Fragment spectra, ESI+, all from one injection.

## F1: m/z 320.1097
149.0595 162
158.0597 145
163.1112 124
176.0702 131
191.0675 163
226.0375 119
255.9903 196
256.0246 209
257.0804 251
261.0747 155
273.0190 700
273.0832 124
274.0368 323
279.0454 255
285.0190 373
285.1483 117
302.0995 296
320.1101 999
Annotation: Tentative composition C14H19NNaO6+. This scan alone may not settle the call. Much of the strong signal is not assigned to this ion. tR 62 s.

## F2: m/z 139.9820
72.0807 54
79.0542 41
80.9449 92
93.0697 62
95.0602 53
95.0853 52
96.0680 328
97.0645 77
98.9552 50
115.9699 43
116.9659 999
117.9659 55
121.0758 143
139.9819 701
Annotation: Unknown. tR 59 s.

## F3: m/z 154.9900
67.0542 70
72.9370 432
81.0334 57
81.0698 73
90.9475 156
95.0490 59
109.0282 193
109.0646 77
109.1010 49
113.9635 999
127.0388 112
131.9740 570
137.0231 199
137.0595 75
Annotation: Reads as iron adduct ion (FeC4H7N2O+). Estimated probability 0.93. tR 59 s.

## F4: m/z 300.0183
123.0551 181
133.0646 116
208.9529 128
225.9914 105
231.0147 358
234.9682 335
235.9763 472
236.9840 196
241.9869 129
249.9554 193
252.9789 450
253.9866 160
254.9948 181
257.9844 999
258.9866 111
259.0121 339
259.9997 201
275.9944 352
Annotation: Unknown. tR 61 s.

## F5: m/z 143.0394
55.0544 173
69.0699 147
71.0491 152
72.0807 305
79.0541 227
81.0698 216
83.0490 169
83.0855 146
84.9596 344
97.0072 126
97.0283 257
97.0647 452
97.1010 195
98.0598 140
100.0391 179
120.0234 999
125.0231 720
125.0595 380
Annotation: Low-mass fragments fit 98.0598 C5H8NO+, 97.0647 C6H9O+, 83.0490 C5H7O+, 81.0698 C6H9+, 79.0541 C6H7+, 71.0491 C4H7O+, 69.0699 C5H9+. tR 59 s.

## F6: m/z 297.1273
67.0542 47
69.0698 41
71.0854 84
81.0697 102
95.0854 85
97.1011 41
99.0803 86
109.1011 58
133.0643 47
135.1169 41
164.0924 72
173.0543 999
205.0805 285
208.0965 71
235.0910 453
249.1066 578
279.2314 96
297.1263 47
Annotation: Low-mass fragments fit 109.1011 C8H13+, 99.0803 C6H11O+, 95.0854 C7H11+, 81.0697 C6H9+, 71.0854 C5H11+. tR 59 s.

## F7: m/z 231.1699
55.0545 43 C4H7+
72.0807 999 C4H10N+
81.0334 52 C5H5O+
86.0962 92 C5H12N+
132.1016 59 C6H14NO2+ loss of C5H9NO
133.0645 54
151.0724 153
191.0680 43
203.0695 54
231.1708 67 precursor
Annotation: Ion C11H23N2O3+, likely [M+H]+ of C11H22N2O3; structure open. Class: Carboxylic acids and derivatives. Estimated probability 0.95. tR 61 s.
Chance of each structure for C11H22N2O3 [M+H]+: Valylleucine, CC(C)CC(NC(=O)C(N)C(C)C)C(=O)O (0.14) | ValylIsoleucine, CCC(C)C(NC(=O)C(N)C(C)C)C(=O)O (0.06) | other (0.80)

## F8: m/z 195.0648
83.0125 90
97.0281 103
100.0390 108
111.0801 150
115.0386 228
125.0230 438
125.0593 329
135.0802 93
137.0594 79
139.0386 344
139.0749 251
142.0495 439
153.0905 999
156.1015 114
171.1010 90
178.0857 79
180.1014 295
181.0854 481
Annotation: Ion C10H11O4+, likely [M+H]+ of C10H10O4; structure open. Much of the strong signal is not assigned to this ion. tR 60 s.

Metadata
Source: Alternaria
Mass spectrometer: Q Exactive
Study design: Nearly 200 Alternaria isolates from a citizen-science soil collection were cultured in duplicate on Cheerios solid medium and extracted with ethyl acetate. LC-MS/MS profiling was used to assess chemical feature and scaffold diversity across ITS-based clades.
Sample metadata: material: fungal culture extract; extract: ethyl acetate; method: C18 reverse phase, positive ESI, Q Exactive; time: 3 weeks
Data set: Chemical and Genetic Fungal Diversity
